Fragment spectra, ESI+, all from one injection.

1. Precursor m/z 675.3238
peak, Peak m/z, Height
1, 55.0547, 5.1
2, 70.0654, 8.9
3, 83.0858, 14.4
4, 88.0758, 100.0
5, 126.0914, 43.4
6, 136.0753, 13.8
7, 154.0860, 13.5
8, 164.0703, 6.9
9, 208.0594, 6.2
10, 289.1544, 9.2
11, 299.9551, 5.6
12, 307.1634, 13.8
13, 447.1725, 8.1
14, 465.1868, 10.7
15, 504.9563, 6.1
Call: By mass alone: 154.0860 C8H12NO2+, 136.0753 C8H10NO+, 126.0914 C7H12NO+, 88.0758 C4H10NO+, 83.0858 C6H11+, 70.0654 C4H8N+, 55.0547 C4H7+. Ranked ion formulas (unconfirmed): C33H47N4O11+ (score 0.09, explains 91%). tR 4.1 min.

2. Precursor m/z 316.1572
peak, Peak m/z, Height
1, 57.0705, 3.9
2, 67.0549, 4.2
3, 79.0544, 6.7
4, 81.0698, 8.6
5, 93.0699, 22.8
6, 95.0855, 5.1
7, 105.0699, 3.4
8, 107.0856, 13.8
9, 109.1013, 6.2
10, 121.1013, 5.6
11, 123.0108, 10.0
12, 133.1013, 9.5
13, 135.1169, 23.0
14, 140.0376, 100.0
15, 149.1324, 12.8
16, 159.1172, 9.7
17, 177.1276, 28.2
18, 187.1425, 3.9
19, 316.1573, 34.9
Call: Tentative composition C15H26NO4S+. tR 4.2 min.
Peaks:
  67.0549 = C5H7+
  79.0544 = C6H7+
  81.0698 = C6H9+
  93.0699 = C7H9+
  95.0855 = C7H11+
  107.0856 = C8H11+
  109.1013 = C8H13+
  121.1013 = C9H13+
  123.0108 = C3H7O3S+
  133.1013 = C10H13+
  135.1169 = C10H15+
  140.0376 = C3H10NO3S+
  149.1324 = C11H17+
  159.1172 = C12H15+
  177.1276 = C12H17O+
  316.1573 = precursor

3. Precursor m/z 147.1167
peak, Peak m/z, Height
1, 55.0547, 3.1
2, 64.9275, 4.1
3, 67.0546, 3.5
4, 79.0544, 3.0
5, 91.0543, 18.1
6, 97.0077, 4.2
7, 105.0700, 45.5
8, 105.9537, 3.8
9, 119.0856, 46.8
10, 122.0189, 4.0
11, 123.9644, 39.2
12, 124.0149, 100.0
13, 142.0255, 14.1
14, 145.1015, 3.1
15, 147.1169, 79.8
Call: Composition C11H15+; not identified further. tR 4.6 min.

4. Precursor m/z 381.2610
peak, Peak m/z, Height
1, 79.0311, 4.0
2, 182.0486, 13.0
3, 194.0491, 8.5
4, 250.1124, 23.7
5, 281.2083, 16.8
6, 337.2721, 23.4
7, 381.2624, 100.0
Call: Composition C20H38NaO5+; not identified further. This ion alone may not settle the call. tR 4.3 min.

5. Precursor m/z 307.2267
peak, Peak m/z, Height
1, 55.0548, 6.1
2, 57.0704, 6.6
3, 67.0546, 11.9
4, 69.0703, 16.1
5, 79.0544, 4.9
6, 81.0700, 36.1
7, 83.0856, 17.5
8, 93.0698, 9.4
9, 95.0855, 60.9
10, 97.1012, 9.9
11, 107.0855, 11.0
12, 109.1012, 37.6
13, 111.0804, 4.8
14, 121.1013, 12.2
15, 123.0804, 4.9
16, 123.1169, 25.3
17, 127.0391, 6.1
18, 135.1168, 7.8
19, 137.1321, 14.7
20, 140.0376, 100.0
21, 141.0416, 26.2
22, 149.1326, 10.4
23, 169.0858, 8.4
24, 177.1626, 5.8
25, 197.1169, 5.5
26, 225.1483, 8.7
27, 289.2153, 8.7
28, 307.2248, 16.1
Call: Composition C19H31O3+; not identified further. tR 4.3 min.
Peaks:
  55.0548 = C4H7+
  57.0704 = C4H9+
  67.0546 = C5H7+
  69.0703 = C5H9+
  79.0544 = C6H7+
  81.0700 = C6H9+
  83.0856 = C6H11+
  93.0698 = C7H9+
  95.0855 = C7H11+
  97.1012 = C7H13+
  107.0855 = C8H11+
  109.1012 = C8H13+
  111.0804 = C7H11O+
  121.1013 = C9H13+
  123.0804 = C8H11O+
  123.1169 = C9H15+
  127.0391 = C6H7O3+
  135.1168 = C10H15+
  137.1321 = C10H17+
  149.1326 = C11H17+
  169.0858 = C9H13O3+
  197.1169 = C11H17O3+
  225.1483 = C13H21O3+
  307.2248 = precursor

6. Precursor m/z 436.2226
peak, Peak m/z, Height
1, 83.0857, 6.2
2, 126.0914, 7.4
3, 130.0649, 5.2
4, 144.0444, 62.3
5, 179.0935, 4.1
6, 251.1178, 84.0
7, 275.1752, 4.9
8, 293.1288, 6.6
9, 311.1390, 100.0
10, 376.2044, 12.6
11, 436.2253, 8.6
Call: Tentative composition C25H30N3O4+. tR 4.4 min.
Peaks:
  83.0857 = C6H11+
  126.0914 = C7H12NO+
  130.0649 = C9H8N+
  144.0444 = C9H6NO+
  251.1178 = C16H15N2O+
  275.1752 = C16H23N2O2+
  293.1288 = C18H17N2O2+
  311.1390 = C18H19N2O3+
  436.2253 = precursor

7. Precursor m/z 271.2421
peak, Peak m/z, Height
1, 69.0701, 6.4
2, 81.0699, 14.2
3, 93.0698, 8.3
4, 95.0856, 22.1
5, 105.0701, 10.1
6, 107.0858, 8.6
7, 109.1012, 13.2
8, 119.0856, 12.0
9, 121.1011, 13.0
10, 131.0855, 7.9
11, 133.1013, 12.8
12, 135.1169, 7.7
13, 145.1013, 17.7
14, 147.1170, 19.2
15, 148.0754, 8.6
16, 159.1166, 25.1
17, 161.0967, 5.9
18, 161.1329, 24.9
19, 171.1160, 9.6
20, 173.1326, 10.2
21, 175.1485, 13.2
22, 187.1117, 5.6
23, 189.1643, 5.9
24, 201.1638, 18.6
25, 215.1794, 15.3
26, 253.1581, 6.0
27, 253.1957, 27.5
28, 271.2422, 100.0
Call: Composition C20H31+; not identified further. tR 4.3 min.
Peaks:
  69.0701 = C5H9+
  81.0699 = C6H9+
  93.0698 = C7H9+
  95.0856 = C7H11+
  105.0701 = C8H9+
  107.0858 = C8H11+
  109.1012 = C8H13+
  119.0856 = C9H11+
  121.1011 = C9H13+
  131.0855 = C10H11+
  133.1013 = C10H13+
  135.1169 = C10H15+
  145.1013 = C11H13+
  147.1170 = C11H15+
  159.1166 = C12H15+
  161.1329 = C12H17+
  171.1160 = C13H15+
  173.1326 = C13H17+
  175.1485 = C13H19+
  189.1643 = C14H21+
  201.1638 = C15H21+
  215.1794 = C16H23+
  271.2422 = precursor

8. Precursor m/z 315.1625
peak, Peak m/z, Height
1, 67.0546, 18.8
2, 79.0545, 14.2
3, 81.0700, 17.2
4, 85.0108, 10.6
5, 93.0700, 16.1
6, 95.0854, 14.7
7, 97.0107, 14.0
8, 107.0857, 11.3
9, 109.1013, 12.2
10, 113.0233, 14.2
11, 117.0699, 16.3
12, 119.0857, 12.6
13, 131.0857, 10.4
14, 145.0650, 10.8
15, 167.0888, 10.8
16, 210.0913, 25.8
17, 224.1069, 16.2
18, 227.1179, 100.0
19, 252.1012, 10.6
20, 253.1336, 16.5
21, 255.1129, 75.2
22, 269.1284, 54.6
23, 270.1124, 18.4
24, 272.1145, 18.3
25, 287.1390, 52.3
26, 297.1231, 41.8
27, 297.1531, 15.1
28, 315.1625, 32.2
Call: Precursor loses H2O to 297.1531. By mass alone: 131.0857 C10H11+, 119.0857 C9H11+, 117.0699 C9H9+, 113.0233 C5H5O3+, 109.1013 C8H13+, 107.0857 C8H11+, 95.0854 C7H11+, 93.0700 C7H9+, 81.0700 C6H9+, 79.0545 C6H7+, 67.0546 C5H7+. tR 4.2 min.

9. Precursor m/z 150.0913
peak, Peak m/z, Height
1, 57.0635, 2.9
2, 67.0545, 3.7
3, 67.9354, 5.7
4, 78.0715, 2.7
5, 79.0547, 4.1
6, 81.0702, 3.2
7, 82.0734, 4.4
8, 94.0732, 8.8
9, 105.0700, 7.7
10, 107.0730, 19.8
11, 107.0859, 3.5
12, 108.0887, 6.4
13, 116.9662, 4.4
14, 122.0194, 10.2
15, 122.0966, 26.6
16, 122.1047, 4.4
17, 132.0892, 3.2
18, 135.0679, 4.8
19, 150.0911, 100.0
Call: C9H12NO+; most likely C9H11NO as [M+H]+. No structure assigned. tR 4.4 min.
Peaks:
  67.0545 = C5H7+
  79.0547 = C6H7+
  81.0702 = C6H9+
  105.0700 = C8H9+
  107.0730 = C7H9N+•
  107.0859 = C8H11+
  122.0966 = C8H12N+
  135.0679 = C8H9NO+•
  150.0911 = precursor
Ranked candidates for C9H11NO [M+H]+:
  N-(2,4-Dimethylphenyl)formamide, Cc1ccc(NC=O)c(C)c1 (0.13)
  other (0.87)

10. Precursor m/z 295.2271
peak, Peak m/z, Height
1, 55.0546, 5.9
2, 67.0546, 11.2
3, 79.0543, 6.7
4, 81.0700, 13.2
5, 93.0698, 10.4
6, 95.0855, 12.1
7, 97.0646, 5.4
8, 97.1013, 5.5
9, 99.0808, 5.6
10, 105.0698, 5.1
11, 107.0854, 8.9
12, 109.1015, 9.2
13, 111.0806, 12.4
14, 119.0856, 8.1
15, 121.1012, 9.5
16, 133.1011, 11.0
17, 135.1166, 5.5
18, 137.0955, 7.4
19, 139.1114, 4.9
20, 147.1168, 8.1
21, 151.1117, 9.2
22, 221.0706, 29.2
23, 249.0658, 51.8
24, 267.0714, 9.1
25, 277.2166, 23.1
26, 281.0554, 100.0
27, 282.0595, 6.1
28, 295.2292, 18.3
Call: Composition C18H31O3+; not identified further. tR 4.4 min.

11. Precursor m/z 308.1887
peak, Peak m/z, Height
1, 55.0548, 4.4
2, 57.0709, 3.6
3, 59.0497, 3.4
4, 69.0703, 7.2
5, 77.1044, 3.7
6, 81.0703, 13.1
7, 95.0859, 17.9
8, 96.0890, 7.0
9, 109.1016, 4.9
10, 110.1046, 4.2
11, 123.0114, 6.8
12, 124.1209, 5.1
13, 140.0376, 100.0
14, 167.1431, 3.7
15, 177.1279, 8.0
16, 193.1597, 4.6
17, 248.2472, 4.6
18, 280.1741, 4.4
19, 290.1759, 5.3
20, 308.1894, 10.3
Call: Ranked ion formulas (unconfirmed): C14H30NO4S+ (score 0.84, explains 60%). Top candidate: [M+H]+ of C14H29NO4S. Under C14H30NO4S+: fragments: 193.1597 C13H21O+, 177.1279 C12H17O+, 140.0376 C3H10NO3S+, 123.0114 C3H7O3S+, 109.1016 C8H13+, 95.0859 C7H11+, 81.0703 C6H9+, 69.0703 C5H9+, 55.0548 C4H7+. tR 4.5 min.

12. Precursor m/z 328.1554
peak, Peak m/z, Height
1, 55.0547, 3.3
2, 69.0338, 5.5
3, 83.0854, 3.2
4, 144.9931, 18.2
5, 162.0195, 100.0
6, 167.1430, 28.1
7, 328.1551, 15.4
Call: By mass alone: 69.0338 C4H5O+. tR 4.4 min.

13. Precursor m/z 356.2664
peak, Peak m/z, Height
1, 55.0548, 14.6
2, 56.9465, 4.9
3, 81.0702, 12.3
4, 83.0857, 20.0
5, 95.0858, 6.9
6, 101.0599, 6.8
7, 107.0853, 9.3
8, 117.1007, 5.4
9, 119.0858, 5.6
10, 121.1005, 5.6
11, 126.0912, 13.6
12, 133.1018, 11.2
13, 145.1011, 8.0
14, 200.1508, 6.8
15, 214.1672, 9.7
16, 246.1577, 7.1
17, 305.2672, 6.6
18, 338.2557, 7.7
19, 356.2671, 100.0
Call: C24H35O2+; most likely C24H38O4 as [M+H-2H2O]+. No structure assigned. Likely class: Steroids and steroid derivatives. What was isolated is the M+1 isotope of that ion. tR 4.3 min.

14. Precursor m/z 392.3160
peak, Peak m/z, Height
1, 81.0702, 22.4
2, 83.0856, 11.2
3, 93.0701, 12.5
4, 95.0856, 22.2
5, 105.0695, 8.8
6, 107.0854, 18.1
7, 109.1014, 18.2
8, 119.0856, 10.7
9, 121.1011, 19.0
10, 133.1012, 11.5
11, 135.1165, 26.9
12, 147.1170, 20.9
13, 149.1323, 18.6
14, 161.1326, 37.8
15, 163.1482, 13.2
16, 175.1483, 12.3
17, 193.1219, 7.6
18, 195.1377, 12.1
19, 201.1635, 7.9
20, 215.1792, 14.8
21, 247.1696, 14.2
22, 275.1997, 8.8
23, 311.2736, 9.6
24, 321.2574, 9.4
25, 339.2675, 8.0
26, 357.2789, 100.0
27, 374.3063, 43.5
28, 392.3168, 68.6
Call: Tentatively CC(CCC(=O)O)C1CCC2C3C(O)CC4CC(N)CCC4(C)C3CCC12C or a related isomer (C24H41NO3, [M+H]+). Likely class: Steroids and steroid derivatives. tR 4.1 min.
Peaks:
  81.0702 = C6H9+
  83.0856 = C6H11+
  93.0701 = C7H9+
  95.0856 = C7H11+
  105.0695 = C8H9+
  107.0854 = C8H11+
  109.1014 = C8H13+
  119.0856 = C9H11+
  121.1011 = C9H13+
  133.1012 = C10H13+
  135.1165 = C10H15+
  147.1170 = C11H15+
  149.1323 = C11H17+
  161.1326 = C12H17+
  163.1482 = C12H19+
  175.1483 = C13H19+
  193.1219 = C12H17O2+
  195.1377 = C12H19O2+
  201.1635 = C15H21+
  215.1792 = C16H23+
  247.1696 = C16H23O2+
  275.1997 = C18H27O2+
  311.2736 = C23H35+
  321.2574 = C24H33+
  339.2675 = C24H35O+
  357.2789 = C24H37O2+
  374.3063 = C24H40NO2+
  392.3168 = precursor
Ranked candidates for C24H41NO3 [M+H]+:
  CC(CCC(=O)O)C1CCC2C3C(O)CC4CC(N)CCC4(C)C3CCC12C (0.12)
  CC(CCC(=O)O)C1CCC2C3CCC4CC(N)CCC4(C)C3CC(O)C12C (0.08)
  other (0.80)

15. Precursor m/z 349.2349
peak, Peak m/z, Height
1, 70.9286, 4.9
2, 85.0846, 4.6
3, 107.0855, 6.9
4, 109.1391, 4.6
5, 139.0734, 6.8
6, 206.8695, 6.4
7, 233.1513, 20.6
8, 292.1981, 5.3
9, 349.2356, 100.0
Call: Tentative composition C19H34NaO4+. tR 4.5 min.
Peaks:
  107.0855 = C8H11+
  139.0734 = C6H12NaO2+
  233.1513 = C13H22NaO2+
  349.2356 = precursor
Ranked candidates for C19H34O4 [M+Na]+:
  1,5-bis(oxolan-2-yl)pentan-3-yl hexanoate, CCCCCC(=O)OC(CCC1CCCO1)CCC1CCCO1 (0.17)
  CCC(C)(C)C(=O)OC1(CC(C)OC(=O)C(C)(C)C)CCCC1 (0.03)
  other (0.80)

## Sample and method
Source given for the study: environmental samples
Acquired on: Q Exactive
Study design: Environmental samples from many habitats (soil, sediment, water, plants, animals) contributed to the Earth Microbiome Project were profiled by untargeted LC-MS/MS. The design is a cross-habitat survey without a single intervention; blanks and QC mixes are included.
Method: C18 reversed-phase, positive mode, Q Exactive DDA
Study: Earth Microbiome Project - EMP500 - Metabolomics v2 - Q-Exactive
Repository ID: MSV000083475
